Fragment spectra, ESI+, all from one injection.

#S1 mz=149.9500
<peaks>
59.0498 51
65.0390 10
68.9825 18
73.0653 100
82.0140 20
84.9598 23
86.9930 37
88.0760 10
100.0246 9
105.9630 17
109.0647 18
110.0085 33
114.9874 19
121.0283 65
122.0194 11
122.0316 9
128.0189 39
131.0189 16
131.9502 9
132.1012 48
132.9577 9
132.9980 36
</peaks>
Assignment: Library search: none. No formula scored well. RT = 1.3 min

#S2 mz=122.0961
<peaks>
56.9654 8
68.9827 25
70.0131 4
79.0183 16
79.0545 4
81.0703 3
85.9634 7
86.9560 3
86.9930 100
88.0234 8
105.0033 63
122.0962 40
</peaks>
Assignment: Ion formula probably C8H12N+. This spectrum alone may not be enough to confirm it. Much of the strong signal is not assigned to this ion. RT = 1.3 min

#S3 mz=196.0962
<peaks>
73.0288 3
84.9599 7
89.0600 11 (C4H9O2+)
95.0858 7 (C7H11+)
118.9426 4
124.0392 12 (C6H6NO2+)
126.9719 4
152.0567 7
161.0116 10
168.0651 100 (C8H10NO3+)
169.0687 3
177.9556 4
179.1061 3
196.0966 98 (precursor)
</peaks>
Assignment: C10H14NO3+; most likely C10H14NO3 as [M]+. No structure assigned. Confidence 0.87. RT = 1.4 min.
Candidates for C10H14NO3 [M]+, with the chance of each: CCOC(=O)c1ccc[n+](CCO)c1 (in silico) (13%); CCOC(=O)c1cc[n+](CCO)cc1 (in silico) (7%); something else (80%)

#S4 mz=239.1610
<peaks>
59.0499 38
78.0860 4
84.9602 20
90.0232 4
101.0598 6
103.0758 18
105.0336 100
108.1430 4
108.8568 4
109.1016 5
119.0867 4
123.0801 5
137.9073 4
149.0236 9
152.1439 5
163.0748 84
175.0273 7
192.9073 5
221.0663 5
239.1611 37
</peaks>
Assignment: Ion formula probably C12H24NaO3+. This spectrum alone may not be enough to confirm it. RT = 1.3 min

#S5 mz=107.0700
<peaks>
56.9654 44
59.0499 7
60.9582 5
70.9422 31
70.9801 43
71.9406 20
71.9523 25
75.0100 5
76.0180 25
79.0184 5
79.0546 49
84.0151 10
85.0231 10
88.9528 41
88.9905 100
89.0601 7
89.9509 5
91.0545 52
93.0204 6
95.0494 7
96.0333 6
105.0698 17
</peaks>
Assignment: Composition C4H11O3+; not identified further. A better scan would help confirm this. Much of the strong signal is not assigned to this ion. RT = 1.3 min

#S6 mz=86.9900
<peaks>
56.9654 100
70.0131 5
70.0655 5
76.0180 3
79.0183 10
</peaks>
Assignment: Reads as inorganic or metal-containing ion. Confidence 0.80. RT = 1.3 min

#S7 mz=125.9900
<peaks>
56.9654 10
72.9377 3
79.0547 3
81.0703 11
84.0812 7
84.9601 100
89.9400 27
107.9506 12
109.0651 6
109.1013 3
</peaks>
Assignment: Reads as inorganic or metal-containing ion. Confidence 0.80. RT = 1.4 min

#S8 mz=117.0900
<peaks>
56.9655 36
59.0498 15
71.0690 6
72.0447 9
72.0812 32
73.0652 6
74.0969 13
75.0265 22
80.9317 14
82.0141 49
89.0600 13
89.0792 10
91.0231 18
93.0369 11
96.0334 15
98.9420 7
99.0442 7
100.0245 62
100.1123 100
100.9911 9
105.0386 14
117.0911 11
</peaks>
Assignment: Ion formula probably C6H13O2+. Much of the strong signal is not assigned to this ion. RT = 1.3 min

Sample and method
Organisms in the study include: Bacteria, Fungi
MS platform: Q Exactive Plus
Study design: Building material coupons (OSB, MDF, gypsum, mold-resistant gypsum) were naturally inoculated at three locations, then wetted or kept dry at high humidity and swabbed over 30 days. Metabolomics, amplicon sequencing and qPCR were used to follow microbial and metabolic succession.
Material: building material coupon swab
Setting: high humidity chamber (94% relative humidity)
Data set: Microbial and metabolic succession on common building materials under high humidity conditions
Repository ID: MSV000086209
